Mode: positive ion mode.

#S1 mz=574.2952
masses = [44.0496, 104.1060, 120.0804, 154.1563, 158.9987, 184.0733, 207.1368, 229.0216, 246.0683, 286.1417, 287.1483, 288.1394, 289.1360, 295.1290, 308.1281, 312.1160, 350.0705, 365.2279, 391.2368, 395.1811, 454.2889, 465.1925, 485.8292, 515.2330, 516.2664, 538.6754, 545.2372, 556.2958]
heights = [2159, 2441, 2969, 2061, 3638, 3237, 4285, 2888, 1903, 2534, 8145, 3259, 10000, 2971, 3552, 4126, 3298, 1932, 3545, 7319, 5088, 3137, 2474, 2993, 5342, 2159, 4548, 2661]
Small ions: 120.0804 C8H10N+, 104.1060 C5H14NO+, 44.0496 C2H6N+.

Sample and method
Species: Homo sapiens
MS platform: 6545 Q-TOF LC/MS
Study: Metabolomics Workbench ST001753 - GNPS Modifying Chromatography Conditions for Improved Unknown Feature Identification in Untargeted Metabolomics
